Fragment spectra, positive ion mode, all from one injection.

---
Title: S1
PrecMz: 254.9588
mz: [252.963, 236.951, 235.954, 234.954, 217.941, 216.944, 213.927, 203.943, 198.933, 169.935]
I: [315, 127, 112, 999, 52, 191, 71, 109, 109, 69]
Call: Likely inorganic or metal-containing ion. Retention 0.2 min.

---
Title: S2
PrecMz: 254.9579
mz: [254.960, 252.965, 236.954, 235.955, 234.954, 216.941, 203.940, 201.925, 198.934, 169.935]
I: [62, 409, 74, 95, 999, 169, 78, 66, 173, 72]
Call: Likely inorganic or metal-containing ion. Retention 0.2 min.

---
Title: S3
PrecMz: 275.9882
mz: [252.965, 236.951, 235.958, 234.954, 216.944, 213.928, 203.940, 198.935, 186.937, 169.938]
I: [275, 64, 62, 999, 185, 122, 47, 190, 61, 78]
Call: Likely inorganic or metal-containing ion. Retention 0.2 min.

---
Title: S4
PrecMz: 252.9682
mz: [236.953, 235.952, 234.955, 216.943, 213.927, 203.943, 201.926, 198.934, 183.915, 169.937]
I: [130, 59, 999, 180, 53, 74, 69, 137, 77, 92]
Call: Likely inorganic or metal-containing ion. Retention 0.2 min.

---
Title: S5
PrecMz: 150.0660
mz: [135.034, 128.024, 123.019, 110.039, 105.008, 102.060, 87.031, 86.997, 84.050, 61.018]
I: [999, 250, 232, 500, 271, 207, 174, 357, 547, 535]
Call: Mass differences fit C2H7N to 105.008. Retention 0.4 min.

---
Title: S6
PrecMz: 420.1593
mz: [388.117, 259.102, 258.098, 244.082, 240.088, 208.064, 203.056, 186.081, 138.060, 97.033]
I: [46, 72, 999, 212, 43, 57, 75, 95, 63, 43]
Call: Formula candidates: C21H24F2N3O2S+, score 0.88. The first would be C21H23F2N3O2S as [M+H]+. Assuming C21H24F2N3O2S+: assigned ions: 203.056 C9H12FO2S+, 138.060 C4H12NO2S+. Retention 0.7 min.

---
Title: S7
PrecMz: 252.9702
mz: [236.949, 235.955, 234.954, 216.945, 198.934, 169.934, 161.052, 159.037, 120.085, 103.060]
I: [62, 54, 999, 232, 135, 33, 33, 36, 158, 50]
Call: Likely inorganic or metal-containing ion. Retention 2.0 min.

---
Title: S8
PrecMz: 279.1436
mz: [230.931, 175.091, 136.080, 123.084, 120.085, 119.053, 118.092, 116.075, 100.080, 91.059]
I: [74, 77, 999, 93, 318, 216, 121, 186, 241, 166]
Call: Best ion formula, uncertain: C12H23O7+. This spectrum alone may not be enough to confirm it. Much of the strong signal is not assigned to this ion. Retention 2.3 min.

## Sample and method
Sample origin: Mus musculus
Mass spectrometer: impact
Run details: material: feces; treatment: uninfected control; time: day 0 post-infection; method: LC-MS C18 positive ESI, maXis Impact; infection phase: pre; extract: 50% methanol; latitude and longitude as deposited: 32.84 N, 117.26 W; health: healthy
Keywords: Chagas, fecal, Trypanosoma cruzi
